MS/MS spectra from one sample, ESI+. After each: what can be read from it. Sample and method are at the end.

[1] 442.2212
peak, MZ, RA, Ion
1, 104.1068, 999, C5H14NO+
2, 184.0732, 923, C5H15NO4P+
3, 102.0912, 809, C5H12NO+
4, 442.2267, 220, 
5, 86.0972, 213, C5H12N+
6, 128.1083, 72, 
7, 84.0813, 51, C5H10N+
8, 233.1190, 50, 
9, 184.1710, 48, 
10, 424.2139, 48, 
11, 103.0953, 42, 
12, 123.1179, 40, C9H15+
13, 216.1253, 40, 
14, 89.0601, 39, 
15, 60.0814, 34, 
16, 105.1104, 34, 
17, 244.7556, 33, 
Call: Tentatively the lipid LPC 10:1;O2 (C18H36NO9P, [M+H]+). Observed at 2.6 min.

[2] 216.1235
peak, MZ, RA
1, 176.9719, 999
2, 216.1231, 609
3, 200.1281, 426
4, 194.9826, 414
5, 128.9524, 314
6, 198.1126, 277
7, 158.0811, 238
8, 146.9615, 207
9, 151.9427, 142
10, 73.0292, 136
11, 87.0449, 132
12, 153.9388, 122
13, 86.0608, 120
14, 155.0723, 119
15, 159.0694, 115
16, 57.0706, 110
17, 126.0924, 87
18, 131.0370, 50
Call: Tentative composition C10H18NO4+. A better scan would help confirm this. Some main peaks are unassigned, so the spectrum may be mixed. Observed at 4.4 min.

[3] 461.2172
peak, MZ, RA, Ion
1, 285.1841, 999, C19H25O2+ (C6H8O6 lost)
2, 267.1738, 913, C19H23O+ (C6H10O7 lost)
3, 215.1068, 411, C14H15O2+
4, 268.1770, 223, 
5, 197.0964, 220, C14H13O+
6, 286.1924, 215, C19H26O2+•
7, 225.1306, 171, 
8, 133.0666, 169, 
9, 243.1407, 67, 
10, 173.0617, 65, 
11, 285.1569, 59, 
12, 85.0289, 54, C4H5O2+
13, 268.1544, 49, 
14, 141.0202, 42, 
15, 198.1023, 37, 
16, 300.2134, 36, 
17, 211.1135, 33, 
18, 81.0705, 32, 
Call: Likely formula C25H32O8 ([M+H]+, ion C25H33O8+). Observed at 4.2 min.

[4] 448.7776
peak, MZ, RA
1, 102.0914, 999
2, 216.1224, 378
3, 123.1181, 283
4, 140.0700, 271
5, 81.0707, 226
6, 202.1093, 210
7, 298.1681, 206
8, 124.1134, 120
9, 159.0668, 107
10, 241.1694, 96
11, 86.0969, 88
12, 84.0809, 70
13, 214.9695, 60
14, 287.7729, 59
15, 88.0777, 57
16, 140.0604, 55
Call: Low-mass fragments fit 86.0969 C5H12N+, 84.0809 C5H10N+, 81.0707 C6H9+. Formula: undetermined. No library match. Observed at 3.0 min.

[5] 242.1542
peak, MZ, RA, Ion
1, 91.0541, 999, C7H7+ (C9H13NO lost)
2, 226.0957, 513, 
3, 102.0912, 501, C5H12NO+ (C11H8 lost)
4, 242.1546, 477, precursor
5, 189.0779, 201, 
6, 123.1169, 175, C9H15+ (C7H5NO lost)
7, 217.0941, 130, 
8, 181.1037, 128, 
9, 171.0688, 89, 
10, 81.0701, 67, C6H9+ (C10H11NO lost)
11, 92.0578, 59, 
12, 62.0607, 53, C2H8NO+ (C14H12 lost)
13, 196.1357, 52, 
14, 150.0924, 50, C9H12NO+ (C7H8 lost)
15, 180.0743, 48, 
16, 57.0341, 42, C3H5O+ (C13H15N lost)
17, 154.1238, 40, 
18, 161.0658, 37, 
Call: Tentative composition C16H20NO+. Observed at 2.3 min.

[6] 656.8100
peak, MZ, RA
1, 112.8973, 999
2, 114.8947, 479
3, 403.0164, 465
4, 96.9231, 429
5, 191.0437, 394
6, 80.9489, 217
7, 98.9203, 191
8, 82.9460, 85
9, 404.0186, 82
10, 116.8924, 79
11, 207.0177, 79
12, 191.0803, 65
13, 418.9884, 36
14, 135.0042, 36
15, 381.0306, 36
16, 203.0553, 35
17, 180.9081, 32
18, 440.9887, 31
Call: Likely inorganic or metal-containing ion. Observed at 0.3 min.

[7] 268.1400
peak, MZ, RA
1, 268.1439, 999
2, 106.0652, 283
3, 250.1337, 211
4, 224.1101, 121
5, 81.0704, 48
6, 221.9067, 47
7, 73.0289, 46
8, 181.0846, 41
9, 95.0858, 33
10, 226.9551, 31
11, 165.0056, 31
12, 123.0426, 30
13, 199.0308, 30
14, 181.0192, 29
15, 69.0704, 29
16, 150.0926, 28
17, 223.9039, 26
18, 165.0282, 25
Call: Low-mass fragments fit 73.0289 C3H5O2+, 69.0704 C5H9+. Formula: undetermined. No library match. Observed at 2.0 min.

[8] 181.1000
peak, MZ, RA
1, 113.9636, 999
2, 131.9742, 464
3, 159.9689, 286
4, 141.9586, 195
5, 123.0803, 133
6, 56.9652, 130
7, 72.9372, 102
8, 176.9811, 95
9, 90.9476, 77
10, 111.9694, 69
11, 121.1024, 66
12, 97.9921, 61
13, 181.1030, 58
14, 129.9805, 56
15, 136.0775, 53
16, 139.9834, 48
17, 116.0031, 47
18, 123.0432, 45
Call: Tentative composition C14H13+. This spectrum alone may not be enough to confirm it. Some main peaks are unassigned, so the spectrum may be mixed. Observed at 2.2 min.

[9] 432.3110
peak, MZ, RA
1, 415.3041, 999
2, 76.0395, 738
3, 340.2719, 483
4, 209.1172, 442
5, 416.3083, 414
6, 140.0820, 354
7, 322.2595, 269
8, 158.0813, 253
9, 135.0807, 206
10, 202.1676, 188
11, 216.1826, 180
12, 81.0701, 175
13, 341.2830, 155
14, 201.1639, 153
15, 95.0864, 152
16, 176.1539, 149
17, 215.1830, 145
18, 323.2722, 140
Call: Tentative composition C26H42NO4+. Observed at 4.4 min.

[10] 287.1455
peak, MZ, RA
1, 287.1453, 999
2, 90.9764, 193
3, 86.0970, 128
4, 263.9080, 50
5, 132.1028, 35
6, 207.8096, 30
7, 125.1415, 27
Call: Low-mass fragments fit 86.0970 C5H12N+. Formula: undetermined. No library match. Observed at 1.7 min.

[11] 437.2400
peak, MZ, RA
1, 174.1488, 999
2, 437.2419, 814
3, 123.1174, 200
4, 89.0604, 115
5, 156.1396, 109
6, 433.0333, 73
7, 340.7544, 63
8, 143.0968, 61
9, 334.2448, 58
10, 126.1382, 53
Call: Low-mass fragments fit 123.1174 C9H15+, 89.0604 C4H9O2+. Formula: undetermined. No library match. Observed at 3.6 min.

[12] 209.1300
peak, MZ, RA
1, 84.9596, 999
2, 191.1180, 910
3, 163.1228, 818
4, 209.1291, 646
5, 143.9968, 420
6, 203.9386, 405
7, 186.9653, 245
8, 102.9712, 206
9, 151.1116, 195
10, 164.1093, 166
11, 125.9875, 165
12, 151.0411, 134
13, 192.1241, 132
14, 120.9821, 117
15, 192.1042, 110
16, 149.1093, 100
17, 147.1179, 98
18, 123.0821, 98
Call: Losses from the precursor: NH3 to 192.1042, CH3NO to 164.1093. Low-mass fragments fit 163.1228 C10H15N2+, 147.1179 C11H15+. Formula: undetermined. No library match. Observed at 2.3 min.

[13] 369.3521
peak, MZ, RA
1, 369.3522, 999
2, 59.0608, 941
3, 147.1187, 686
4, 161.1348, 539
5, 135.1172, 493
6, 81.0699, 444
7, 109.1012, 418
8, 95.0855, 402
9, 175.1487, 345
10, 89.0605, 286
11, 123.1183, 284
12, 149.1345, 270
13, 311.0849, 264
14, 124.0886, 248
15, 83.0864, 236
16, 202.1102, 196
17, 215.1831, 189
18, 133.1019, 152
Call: The ion is C27H45+. Observed at 2.9 min.

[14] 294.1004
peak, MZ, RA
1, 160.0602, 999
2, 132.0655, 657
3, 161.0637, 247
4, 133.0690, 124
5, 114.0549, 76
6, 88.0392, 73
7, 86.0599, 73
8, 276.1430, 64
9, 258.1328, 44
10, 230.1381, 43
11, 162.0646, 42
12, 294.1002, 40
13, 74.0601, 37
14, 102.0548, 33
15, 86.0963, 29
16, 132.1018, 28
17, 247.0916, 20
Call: Likely EDTA, O=C(O)CN(CCN(CC(=O)O)CC(=O)O)CC(=O)O (C10H16N2O8, [M+H]+). Class: Carboxylic acids and derivatives. The selected precursor is its M+1 isotope peak. Observed at 0.4 min.

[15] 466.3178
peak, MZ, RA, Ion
1, 337.2519, 999, C24H33O+ (C2H11NO5 lost)
2, 412.2852, 849, C26H38NO3+ (3 H2O lost)
3, 209.1358, 594, 
4, 319.2414, 540, C24H31+ (C2H13NO6 lost)
5, 76.0395, 517, C2H6NO2+
6, 227.1466, 422, 
7, 413.2877, 422, 
8, 338.2616, 293, C24H34O+•
9, 430.3019, 283, 
10, 145.1025, 234, 
11, 320.2499, 143, C24H32+•
12, 158.0831, 123, 
13, 95.0862, 122, C7H11+
14, 123.1180, 116, 
15, 81.0704, 108, C6H9+
16, 159.1182, 102, 
17, 227.1818, 100, 
18, 133.1023, 98, C10H13+
Call: Tentatively glycocholic acid, CC(CCC(=O)NCC(=O)O)C1CCC2C3C(O)CC4CC(O)CCC4(C)C3CC(O)C12C (C26H43NO6, [M+H]+). Observed at 3.5 min.
Structure candidates for C26H43NO6 [M+H]+, most likely first: glycocholic acid, CC(CCC(=O)NCC(=O)O)C1CCC2C3C(O)CC4CC(O)CCC4(C)C3CC(O)C12C, p=0.53 | CC(CCC(=O)NCC(=O)O)C1CCC2C3(O)CCC4CC(O)CCC4(C)C3CC(O)C12C, p=0.07 | glycohyocholic acid, CC(CCC(=O)NCC(=O)O)C1CCC2C3C(O)C(O)C4CC(O)CCC4(C)C3CCC12C, p=0.06 | not listed, p=0.34

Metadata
Source: Homo sapiens
Mass spectrometer: Q Exactive
Study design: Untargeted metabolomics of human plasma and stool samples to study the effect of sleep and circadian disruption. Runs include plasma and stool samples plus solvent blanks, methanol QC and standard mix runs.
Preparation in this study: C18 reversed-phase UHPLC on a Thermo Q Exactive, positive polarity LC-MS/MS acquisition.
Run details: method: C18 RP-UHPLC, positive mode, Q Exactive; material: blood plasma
Data set: ONR HumanStudy
Accession: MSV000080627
